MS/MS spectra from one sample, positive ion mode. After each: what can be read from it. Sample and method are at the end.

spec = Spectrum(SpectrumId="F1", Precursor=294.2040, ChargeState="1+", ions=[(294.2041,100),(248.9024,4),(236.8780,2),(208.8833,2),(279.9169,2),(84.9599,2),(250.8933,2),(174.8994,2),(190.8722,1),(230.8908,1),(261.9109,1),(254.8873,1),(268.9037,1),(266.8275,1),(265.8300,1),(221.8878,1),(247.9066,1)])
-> Reads as inorganic or metal-containing ion. Estimated probability 0.80. tR 13.2 min. Energy setting: 32.

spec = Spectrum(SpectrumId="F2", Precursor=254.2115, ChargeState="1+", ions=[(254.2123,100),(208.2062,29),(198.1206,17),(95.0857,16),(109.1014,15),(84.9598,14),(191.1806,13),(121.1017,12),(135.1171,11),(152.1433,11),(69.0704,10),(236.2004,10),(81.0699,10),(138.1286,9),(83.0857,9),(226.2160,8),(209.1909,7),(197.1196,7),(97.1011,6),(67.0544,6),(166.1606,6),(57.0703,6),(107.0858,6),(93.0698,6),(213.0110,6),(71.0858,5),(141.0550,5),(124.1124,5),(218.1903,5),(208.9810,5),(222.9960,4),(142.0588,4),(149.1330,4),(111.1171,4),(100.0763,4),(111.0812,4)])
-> Ion formula probably C15H28NO2+. Estimated probability 0.59. tR 13.2 min. Energy setting: 32.
Peaks: 57.0703: C4H9+; 67.0544: C5H7+; 69.0704: C5H9+; 71.0858: C5H11+; 81.0699: C6H9+; 83.0857: C6H11+; 93.0698: C7H9+; 95.0857: C7H11+; 97.1011: C7H13+; 100.0763: C5H10NO+; 107.0858: C8H11+; 109.1014: C8H13+; 111.0812: C7H11O+; 111.1171: C8H15+; 121.1017: C9H13+; 124.1124: C8H14N+; 135.1171: C10H15+; 138.1286: C9H16N+; 149.1330: C11H17+; 152.1433: C10H18N+; 191.1806: C14H23+ (CH5NO2 lost); 208.2062: C14H26N+ (CH2O2 lost); 209.1909: C14H25O+ (CH3NO lost); 218.1903: C15H24N+ (2 H2O lost); 226.2160: C14H28NO+ (CO lost); 236.2004: C15H26NO+ (H2O lost); 254.2123: C15H28NO2+ precursor

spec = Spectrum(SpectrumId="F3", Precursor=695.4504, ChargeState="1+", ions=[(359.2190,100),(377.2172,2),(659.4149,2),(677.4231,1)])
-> Ion formula probably C40H64NaO8+. This scan alone may not settle the call. Estimated probability 0.79. tR 13.2 min. Energy setting: 32.
Peaks: 359.2190: C20H32NaO4+

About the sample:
Source: Homo sapiens
Instrument: Thermo Q Exactive HF-X Orbitrap
Material: seminal plasma
Clinical group: low semen quality
Birth outcome: Not-live birth
This injection: seminal quality: LSQ; chromatography: Reversed phase; Acquity UPLC HSS T3 C18 (100 x 2.1mm, 1.8um)
Title: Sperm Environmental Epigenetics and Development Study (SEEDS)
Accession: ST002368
